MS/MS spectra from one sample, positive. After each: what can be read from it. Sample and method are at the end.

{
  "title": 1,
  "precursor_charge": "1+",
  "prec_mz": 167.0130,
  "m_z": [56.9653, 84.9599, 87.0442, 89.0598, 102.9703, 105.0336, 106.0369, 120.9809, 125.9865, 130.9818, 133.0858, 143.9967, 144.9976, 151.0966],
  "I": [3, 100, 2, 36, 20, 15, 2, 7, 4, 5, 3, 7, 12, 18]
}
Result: Likely inorganic or metal-containing ion. It comes off at 28 s.

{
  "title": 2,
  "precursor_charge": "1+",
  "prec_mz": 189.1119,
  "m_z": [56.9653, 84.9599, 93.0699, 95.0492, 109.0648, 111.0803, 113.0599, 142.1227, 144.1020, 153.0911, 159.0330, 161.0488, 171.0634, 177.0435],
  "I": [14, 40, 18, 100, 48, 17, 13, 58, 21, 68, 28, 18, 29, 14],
  "assignment": ["", "", "C7H9+ (C2H8O4 lost)", "C6H7O+ (C3H10O3 lost)", "C7H9O+ (C2H8O3 lost)", "C7H11O+ (C2H6O3 lost)", "C6H9O2+ (C3H8O2 lost)", "", "", "C9H13O2+ (2 H2O lost)", "", "", "", ""]
}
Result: Ion C9H17O4+, likely [M+H]+ of C9H16O4; structure open. It comes off at 28 s.

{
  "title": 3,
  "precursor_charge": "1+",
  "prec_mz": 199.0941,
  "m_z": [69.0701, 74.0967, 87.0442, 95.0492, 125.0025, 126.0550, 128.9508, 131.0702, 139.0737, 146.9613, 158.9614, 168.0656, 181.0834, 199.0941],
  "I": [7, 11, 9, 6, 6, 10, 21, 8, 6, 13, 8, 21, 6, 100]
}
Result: Ion C8H16NaO4+, likely [M+Na]+ of C8H16O4; structure open. It comes off at 28 s.

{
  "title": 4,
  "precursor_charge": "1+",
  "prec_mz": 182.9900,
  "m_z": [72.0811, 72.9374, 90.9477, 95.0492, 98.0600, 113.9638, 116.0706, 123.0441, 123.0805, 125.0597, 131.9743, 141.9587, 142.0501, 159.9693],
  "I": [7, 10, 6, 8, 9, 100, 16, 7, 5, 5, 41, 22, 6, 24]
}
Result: Likely inorganic or metal-containing ion. This scan alone may not settle the call. It comes off at 28 s.

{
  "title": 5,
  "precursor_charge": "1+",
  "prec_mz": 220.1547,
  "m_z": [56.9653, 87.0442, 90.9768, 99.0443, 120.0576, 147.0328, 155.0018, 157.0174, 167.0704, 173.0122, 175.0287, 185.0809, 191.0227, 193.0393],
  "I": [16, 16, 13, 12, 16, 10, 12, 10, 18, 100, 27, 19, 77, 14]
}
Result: The ion is C10H22NO4+. This scan alone may not settle the call. Some main peaks are unassigned, so the spectrum may be mixed. It comes off at 29 s.

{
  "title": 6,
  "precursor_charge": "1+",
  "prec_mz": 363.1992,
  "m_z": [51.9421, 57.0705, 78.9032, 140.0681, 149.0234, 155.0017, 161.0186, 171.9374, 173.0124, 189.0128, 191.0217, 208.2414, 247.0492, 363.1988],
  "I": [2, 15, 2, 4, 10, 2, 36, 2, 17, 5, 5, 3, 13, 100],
  "assignment": ["", "C4H9+", "", "C5H11NNaO2+", "C8H5O3+", "", "C5H4N3NaO2+•", "", "", "", "", "", "", "precursor"]
}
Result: [M+Na]+ of C16H28N4O4; probably prolylprolyllysine, NCCCCC(NC(=O)C1CCCN1C(=O)C1CCCN1)C(=O)O or a near isomer. Another ion of the same compound would help confirm this. It comes off at 29 s.

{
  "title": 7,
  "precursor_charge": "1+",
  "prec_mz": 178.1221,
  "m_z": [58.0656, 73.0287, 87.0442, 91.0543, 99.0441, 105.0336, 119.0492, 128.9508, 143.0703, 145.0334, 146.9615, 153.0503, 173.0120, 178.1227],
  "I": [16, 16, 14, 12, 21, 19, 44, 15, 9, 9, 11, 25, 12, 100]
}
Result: [M]+ of C11H16NO, probably trimethyl(phenacyl)azanium, C[N+](C)(C)CC(=O)c1ccccc1. It comes off at 29 s.

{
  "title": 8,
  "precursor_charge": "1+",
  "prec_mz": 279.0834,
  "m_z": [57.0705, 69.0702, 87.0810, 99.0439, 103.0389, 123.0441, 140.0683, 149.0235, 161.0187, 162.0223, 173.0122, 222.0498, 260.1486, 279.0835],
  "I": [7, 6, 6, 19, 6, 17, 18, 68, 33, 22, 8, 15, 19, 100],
  "assignment": ["C4H9+", "C5H9+", "C5H11O+", "C5H7O2+", "C4H7O3+", "C7H7O2+", "", "C8H5O3+", "", "", "", "C9H11NaO5+•", "", "precursor"]
}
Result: Best ion formula, uncertain: C12H16NaO6+. This scan alone may not settle the call. It comes off at 29 s.

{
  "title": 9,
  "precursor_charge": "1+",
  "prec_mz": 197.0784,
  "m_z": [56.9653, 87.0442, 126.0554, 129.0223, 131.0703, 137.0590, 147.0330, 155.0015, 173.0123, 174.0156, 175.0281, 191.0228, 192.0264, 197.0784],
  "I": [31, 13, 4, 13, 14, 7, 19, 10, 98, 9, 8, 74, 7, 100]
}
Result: Best ion formula, uncertain: C8H14NaO4+. This scan alone may not settle the call. Some main peaks are unassigned, so the spectrum may be mixed. It comes off at 30 s.

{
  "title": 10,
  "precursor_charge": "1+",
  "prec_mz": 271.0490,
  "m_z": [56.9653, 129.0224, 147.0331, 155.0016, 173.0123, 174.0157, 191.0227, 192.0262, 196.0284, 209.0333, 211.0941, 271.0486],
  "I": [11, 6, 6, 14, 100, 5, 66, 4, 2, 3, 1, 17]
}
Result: Likely metal adduct ion. It comes off at 30 s.

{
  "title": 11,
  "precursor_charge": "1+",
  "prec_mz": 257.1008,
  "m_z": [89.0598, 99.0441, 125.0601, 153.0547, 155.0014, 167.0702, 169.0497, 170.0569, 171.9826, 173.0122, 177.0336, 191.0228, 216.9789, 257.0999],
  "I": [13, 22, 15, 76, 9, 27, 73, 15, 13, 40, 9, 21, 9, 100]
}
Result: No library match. No formula scored well. Small ions: 125.0601 C7H9O2+, 89.0598 C4H9O2+. Commonly read as 89.0598 (polyethylene glycol unit), though other structures fit. It comes off at 30 s.

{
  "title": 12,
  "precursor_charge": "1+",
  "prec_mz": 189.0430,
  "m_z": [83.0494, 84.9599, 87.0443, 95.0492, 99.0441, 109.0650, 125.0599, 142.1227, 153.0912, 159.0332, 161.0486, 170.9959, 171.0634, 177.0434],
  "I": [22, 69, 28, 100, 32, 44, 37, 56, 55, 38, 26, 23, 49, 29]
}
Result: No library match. No formula scored well. Neutral losses: CO to 161.0486, CH2O to 159.0332. Small ions: 87.0443 C4H7O2+. It comes off at 30 s.

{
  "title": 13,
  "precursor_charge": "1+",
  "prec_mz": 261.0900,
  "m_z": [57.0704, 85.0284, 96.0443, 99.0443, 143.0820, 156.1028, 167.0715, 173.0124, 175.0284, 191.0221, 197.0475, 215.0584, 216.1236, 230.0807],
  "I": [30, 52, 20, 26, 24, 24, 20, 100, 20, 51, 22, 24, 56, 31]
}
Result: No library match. No formula scored well. Small ions: 156.1028 C8H14NO2+, 85.0284 C4H5O2+, 57.0704 C4H9+. It comes off at 31 s.

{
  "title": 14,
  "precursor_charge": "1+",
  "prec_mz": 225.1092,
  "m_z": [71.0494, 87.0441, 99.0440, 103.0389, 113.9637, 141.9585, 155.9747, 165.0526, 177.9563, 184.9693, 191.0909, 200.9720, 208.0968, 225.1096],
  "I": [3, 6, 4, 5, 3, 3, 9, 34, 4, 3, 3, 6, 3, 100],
  "assignment": ["C4H7O+", "C4H7O2+", "C5H7O2+", "C4H7O3+", "", "", "", "C7H10NaO3+ (C3H8O lost)", "", "", "", "", "", "precursor"]
}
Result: Ion C10H18NaO4+, likely [M+Na]+ of C10H18O4; structure open. It comes off at 31 s.

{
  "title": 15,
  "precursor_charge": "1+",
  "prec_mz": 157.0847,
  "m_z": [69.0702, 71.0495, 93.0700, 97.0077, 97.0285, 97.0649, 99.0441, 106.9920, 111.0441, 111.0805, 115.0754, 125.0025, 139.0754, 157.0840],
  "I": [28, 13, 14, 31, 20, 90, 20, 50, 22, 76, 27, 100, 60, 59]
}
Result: Best ion formula, uncertain: C6H14NaO3+. This scan alone may not settle the call. It comes off at 32 s.

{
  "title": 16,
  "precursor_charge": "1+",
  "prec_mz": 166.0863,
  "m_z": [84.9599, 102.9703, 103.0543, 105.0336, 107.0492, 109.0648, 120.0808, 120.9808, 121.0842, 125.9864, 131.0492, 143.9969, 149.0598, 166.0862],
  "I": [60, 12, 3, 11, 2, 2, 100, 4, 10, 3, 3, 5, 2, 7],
  "assignment": ["", "", "", "C7H5O+ (C2H7NO lost)", "", "", "C8H10N+ phenylalanine immonium", "", "", "", "", "", "", "precursor"]
}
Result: [M+H]+ of C9H11NO2, probably Phenylalanine, NC(Cc1ccccc1)C(=O)O. It comes off at 32 s.
Candidates for C9H11NO2 [M+H]+, with the chance of each: Phenylalanine, NC(Cc1ccccc1)C(=O)O, p=0.83; other, p=0.17

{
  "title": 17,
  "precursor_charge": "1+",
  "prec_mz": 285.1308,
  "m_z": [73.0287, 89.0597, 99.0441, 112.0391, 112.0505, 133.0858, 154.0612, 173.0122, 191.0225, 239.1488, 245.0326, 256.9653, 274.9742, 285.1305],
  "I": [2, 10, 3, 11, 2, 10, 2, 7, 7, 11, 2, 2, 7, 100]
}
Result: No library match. No formula scored well. Small ions: 112.0391 C5H6NO2+, 89.0597 C4H9O2+, 73.0287 C3H5O2+. Commonly read as 89.0597 (polyethylene glycol unit), though other structures fit. It comes off at 32 s.

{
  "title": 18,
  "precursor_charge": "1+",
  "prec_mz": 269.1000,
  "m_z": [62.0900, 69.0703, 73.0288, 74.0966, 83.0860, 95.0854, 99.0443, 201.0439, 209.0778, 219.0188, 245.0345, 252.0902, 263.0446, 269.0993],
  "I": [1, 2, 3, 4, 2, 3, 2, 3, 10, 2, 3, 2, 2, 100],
  "assignment": ["", "C5H9+", "C3H5O2+", "", "C6H11+", "C7H11+", "C5H7O2+", "", "C9H14NaO4+ (C2H4O2 lost)", "", "", "", "", "precursor"]
}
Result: Best ion formula, uncertain: C11H18NaO6+. It comes off at 33 s.

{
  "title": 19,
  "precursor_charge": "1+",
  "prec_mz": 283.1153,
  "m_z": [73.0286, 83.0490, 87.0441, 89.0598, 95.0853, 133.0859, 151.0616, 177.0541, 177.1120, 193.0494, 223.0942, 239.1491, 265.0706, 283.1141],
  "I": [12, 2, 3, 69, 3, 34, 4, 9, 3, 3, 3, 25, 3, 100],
  "assignment": ["C3H5O2+", "", "C4H7O2+", "C4H9O2+", "", "C6H13O3+", "", "C10H9O3+", "C8H17O4+", "", "C10H16NaO4+ (C2H4O2 lost)", "", "", "precursor"]
}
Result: Best ion formula, uncertain: C12H20NaO6+. It comes off at 33 s.

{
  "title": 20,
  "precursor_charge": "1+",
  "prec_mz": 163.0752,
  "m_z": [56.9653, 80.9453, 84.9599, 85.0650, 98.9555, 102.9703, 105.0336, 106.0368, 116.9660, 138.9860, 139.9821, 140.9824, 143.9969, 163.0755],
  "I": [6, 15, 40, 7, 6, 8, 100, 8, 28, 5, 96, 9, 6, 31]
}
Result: The ion is C10H11O2+. Some main peaks are unassigned, so the spectrum may be mixed. It comes off at 33 s.

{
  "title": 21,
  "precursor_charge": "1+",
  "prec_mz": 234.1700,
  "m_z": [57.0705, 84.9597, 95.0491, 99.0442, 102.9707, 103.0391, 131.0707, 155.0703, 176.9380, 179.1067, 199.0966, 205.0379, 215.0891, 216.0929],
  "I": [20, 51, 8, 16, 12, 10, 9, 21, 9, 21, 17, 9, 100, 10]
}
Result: Best ion formula, uncertain: C11H24NO4+. This scan alone may not settle the call. It comes off at 34 s.

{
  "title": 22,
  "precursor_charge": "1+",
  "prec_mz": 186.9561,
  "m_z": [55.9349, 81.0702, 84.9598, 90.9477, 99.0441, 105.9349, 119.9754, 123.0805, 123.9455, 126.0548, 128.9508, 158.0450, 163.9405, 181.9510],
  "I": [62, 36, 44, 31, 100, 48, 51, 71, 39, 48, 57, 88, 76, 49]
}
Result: Probably not a sample metabolite as such: iron adduct ion, FeC4H5NO4+. It comes off at 34 s.

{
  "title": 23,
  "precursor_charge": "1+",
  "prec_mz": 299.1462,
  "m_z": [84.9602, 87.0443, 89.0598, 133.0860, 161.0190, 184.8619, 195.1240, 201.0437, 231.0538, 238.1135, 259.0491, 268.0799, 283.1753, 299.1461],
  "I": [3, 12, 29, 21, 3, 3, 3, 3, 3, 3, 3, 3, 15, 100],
  "assignment": ["", "C4H7O2+", "C4H9O2+", "C6H13O3+", "", "", "C8H19O5+", "", "", "", "", "", "", "precursor"]
}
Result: Ion C13H24NaO6+, likely [M+Na]+ of C13H24O6; structure open. This scan alone may not settle the call. It comes off at 34 s.

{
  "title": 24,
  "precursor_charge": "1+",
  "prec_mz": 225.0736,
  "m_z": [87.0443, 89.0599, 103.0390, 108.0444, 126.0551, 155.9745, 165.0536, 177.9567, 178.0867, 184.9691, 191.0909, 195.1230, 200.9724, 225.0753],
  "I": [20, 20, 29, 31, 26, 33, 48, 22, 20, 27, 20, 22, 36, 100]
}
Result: The ion is C9H14NaO5+. This scan alone may not settle the call. It comes off at 34 s.

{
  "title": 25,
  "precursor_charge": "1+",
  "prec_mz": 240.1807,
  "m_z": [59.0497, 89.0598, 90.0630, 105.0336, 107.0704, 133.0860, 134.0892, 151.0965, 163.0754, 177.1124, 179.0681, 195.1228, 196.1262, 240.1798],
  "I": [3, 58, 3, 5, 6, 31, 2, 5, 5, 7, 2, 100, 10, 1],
  "assignment": ["", "C4H9O2+", "", "", "C4H11O3+ (piece *OCCOCCO)", "", "", "C6H15O4+ (piece *OCCOCCOCCO)", "", "C8H17O4+ (C2H9NO lost)", "", "C8H19O5+ (C2H7N lost)", "", "precursor"]
}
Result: [M+NH4]+ of C10H22O5, probably 3,6,9,12-Tetraoxatetradecan-1-ol, CCOCCOCCOCCOCCO. Class: Organooxygen compounds. It comes off at 35 s.
Candidates for C10H22O5 [M+NH4]+, with the chance of each: 3,6,9,12-Tetraoxatetradecan-1-ol, CCOCCOCCOCCOCCO, p=0.73; other, p=0.27

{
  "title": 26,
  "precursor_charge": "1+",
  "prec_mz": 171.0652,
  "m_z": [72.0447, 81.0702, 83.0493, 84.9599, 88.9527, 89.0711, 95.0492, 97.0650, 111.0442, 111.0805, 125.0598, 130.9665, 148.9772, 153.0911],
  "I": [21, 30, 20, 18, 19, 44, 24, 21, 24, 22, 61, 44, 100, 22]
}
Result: Ion C8H11O4+, likely [M+H]+ of C8H10O4; structure open. Some main peaks are unassigned, so the spectrum may be mixed. It comes off at 35 s.

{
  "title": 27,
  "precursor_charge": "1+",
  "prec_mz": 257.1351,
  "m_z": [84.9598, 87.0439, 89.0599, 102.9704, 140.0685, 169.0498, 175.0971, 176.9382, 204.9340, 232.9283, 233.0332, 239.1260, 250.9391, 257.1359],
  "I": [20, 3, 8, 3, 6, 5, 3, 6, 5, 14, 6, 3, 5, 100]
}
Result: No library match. No formula scored well. Small ions: 89.0599 C4H9O2+, 87.0439 C4H7O2+. Commonly read as 89.0599 (polyethylene glycol unit), though other structures fit. It comes off at 36 s.

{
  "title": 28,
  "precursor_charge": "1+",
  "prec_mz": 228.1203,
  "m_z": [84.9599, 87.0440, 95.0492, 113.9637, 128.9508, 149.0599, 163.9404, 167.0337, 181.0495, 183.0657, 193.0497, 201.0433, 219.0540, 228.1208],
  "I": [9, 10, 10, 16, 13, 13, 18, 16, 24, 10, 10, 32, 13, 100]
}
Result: Best ion formula, uncertain: C9H19NNaO4+. This scan alone may not settle the call. It comes off at 36 s.

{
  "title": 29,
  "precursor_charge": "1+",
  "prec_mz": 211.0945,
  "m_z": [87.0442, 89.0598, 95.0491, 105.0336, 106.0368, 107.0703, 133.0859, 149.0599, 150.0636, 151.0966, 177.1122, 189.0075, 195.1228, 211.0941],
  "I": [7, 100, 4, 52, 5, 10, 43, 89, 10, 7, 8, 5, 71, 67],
  "assignment": ["C4H7O2+", "C4H9O2+", "", "C7H5O+", "", "C4H11O3+", "C6H13O3+ (C3H3NaO lost)", "", "", "C6H15O4+ (C3HNa lost)", "", "", "", "precursor"]
}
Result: Best ion formula, uncertain: C9H16NaO4+. The call may need more than this one scan. It comes off at 36 s.

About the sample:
Species: Homo sapiens
MS platform: Q Exactive
Sample metadata: time: day 4; material: oral cavity swab; extract: ethanol-water (9:1); method: C18 reverse phase, positive ESI, Q Exactive
Tags: SEED, untargeted metabolomics, fecal
